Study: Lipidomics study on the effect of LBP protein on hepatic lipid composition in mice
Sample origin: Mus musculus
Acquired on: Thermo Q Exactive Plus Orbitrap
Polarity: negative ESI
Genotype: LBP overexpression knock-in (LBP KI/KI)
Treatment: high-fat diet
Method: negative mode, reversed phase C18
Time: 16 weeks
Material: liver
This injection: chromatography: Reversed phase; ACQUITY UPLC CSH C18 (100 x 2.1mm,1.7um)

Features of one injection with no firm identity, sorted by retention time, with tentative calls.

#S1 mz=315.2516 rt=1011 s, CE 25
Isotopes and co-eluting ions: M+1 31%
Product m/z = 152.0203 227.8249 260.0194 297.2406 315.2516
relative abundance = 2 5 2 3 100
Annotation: Ion formula probably C18H35O4-. This scan alone may not settle the call.

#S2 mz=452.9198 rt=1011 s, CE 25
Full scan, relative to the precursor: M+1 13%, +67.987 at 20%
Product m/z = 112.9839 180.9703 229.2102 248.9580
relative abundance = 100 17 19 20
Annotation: Likely salt cluster ion: C7H7O14Na6-.

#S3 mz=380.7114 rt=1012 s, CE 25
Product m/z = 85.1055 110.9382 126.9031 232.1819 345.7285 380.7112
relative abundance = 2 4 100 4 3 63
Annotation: Likely inorganic or metal-containing ion.

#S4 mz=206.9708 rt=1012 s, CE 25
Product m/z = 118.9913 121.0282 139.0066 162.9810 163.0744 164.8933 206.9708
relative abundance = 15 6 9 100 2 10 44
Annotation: Likely inorganic or metal-containing ion. This scan alone may not settle the call.

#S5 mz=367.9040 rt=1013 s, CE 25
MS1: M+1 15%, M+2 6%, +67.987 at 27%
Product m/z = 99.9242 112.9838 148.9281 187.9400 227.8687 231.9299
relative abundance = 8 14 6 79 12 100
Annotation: Likely inorganic or metal-containing ion.

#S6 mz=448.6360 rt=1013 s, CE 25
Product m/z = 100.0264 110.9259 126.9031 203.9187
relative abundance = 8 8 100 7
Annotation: Likely inorganic or metal-containing ion.

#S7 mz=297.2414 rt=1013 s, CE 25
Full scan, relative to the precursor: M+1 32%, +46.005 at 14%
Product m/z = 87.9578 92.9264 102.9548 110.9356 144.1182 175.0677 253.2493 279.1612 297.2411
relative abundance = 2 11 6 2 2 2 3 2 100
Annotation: Ion formula probably C18H33O3-. This scan alone may not settle the call.

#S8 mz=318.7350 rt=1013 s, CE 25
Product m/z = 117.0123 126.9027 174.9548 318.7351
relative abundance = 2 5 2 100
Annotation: Likely inorganic or metal-containing ion. This scan alone may not settle the call.

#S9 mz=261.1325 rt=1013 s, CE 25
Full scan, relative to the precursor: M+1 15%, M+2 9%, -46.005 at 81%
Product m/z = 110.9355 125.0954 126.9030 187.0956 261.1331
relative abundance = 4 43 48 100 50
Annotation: Ion formula probably C12H21O6-. This scan alone may not settle the call.
Fragment ions: m/z 125.0954 C8H13O- | m/z 187.0956 C9H15O4- | m/z 261.1331 C12H21O6- precursor

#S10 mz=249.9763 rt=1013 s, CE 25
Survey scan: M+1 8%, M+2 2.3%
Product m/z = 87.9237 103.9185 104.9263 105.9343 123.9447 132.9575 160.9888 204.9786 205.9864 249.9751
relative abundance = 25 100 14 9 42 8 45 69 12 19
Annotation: Likely inorganic or metal-containing ion.

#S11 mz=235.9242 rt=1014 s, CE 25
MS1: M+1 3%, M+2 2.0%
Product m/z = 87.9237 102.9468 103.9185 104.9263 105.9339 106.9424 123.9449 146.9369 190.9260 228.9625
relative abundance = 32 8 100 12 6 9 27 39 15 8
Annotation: Likely inorganic or metal-containing ion.

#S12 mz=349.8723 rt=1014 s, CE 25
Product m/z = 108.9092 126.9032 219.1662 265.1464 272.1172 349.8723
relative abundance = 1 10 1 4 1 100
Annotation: Likely inorganic or metal-containing ion. This scan alone may not settle the call.

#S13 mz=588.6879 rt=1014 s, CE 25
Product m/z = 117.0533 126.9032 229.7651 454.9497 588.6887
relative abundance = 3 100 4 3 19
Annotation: Likely inorganic or metal-containing ion.

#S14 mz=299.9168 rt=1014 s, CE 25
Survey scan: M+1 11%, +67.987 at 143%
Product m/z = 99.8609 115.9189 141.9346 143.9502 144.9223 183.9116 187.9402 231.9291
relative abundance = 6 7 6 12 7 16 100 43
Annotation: Likely inorganic or metal-containing ion.

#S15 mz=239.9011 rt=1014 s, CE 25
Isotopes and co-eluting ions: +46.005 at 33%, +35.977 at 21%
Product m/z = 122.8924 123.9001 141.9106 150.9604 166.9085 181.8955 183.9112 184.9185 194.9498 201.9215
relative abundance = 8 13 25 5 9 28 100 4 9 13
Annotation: Likely inorganic or metal-containing ion.

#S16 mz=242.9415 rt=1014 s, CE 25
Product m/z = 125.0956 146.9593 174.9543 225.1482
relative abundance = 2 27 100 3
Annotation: Likely inorganic or metal-containing ion. The spectrum may be mixed.

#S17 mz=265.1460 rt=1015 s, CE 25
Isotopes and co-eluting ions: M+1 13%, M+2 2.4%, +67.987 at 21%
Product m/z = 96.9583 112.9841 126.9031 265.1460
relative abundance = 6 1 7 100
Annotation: Likely inorganic or metal-containing ion.

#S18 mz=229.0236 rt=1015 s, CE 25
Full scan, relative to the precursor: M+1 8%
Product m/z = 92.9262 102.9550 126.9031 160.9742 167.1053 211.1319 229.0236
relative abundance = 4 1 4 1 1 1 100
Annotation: Likely inorganic or metal-containing ion.

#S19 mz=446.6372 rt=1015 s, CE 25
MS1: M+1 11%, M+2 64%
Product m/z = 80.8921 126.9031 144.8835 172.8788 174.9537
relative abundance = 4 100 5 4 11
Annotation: Likely inorganic or metal-containing ion. This scan alone may not settle the call.

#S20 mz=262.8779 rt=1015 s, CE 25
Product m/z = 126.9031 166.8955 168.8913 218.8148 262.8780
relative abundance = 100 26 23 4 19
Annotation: Likely inorganic or metal-containing ion.

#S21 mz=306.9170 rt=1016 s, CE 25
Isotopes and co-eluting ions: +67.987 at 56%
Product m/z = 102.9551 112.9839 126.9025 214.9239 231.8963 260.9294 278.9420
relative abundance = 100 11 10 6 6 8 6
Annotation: Likely inorganic or metal-containing ion.

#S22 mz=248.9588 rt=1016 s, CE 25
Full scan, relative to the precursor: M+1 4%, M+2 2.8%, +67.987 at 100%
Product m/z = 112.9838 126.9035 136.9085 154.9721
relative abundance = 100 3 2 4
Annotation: Likely inorganic or metal-containing ion.

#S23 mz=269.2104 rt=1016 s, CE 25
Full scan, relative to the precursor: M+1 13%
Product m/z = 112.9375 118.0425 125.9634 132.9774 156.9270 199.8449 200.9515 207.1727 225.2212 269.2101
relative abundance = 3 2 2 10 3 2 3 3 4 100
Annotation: The ion is C16H29O3-. This scan alone may not settle the call.

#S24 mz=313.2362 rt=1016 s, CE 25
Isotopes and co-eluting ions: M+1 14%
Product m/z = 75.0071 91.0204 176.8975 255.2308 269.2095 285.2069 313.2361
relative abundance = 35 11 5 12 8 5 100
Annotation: Ion formula probably C18H33O4-.

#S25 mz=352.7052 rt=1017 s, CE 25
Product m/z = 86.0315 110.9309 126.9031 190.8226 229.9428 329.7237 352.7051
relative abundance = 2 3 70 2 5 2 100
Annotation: Likely inorganic or metal-containing ion.

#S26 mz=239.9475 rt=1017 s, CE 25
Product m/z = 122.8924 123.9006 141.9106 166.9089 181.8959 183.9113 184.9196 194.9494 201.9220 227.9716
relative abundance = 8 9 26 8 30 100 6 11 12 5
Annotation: Likely inorganic or metal-containing ion. The spectrum may be mixed.

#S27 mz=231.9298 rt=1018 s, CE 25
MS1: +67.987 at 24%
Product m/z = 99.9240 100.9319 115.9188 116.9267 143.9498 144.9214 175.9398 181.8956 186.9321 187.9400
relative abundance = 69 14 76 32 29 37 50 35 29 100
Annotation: Likely inorganic or metal-containing ion.

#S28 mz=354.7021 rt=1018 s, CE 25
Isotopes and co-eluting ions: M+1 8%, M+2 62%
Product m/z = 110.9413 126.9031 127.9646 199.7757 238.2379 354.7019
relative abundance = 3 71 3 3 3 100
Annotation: Likely inorganic or metal-containing ion.

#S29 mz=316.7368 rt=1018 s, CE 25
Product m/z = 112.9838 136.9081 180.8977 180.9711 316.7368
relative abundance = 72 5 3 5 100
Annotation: Likely inorganic or metal-containing ion. The spectrum may be mixed.

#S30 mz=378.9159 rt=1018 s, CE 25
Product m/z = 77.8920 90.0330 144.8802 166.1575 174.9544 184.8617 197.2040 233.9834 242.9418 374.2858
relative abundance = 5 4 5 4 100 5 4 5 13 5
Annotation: Likely inorganic or metal-containing ion. This scan alone may not settle the call. The spectrum may be mixed.

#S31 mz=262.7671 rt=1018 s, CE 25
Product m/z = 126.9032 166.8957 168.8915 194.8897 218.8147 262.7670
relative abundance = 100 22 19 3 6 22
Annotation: Likely inorganic or metal-containing ion. The spectrum may be mixed.

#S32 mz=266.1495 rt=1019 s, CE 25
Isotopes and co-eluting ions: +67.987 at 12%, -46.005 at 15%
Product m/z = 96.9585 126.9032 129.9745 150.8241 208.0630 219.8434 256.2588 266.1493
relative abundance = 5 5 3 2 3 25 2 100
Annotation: Likely inorganic or metal-containing ion.

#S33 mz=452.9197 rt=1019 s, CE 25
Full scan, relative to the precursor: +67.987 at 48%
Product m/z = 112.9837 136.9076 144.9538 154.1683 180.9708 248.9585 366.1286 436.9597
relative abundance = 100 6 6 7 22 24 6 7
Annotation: Likely inorganic or metal-containing ion.

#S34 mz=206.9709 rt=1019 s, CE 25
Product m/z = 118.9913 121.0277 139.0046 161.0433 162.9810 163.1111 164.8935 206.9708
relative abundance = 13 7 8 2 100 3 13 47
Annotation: Likely inorganic or metal-containing ion. This scan alone may not settle the call.
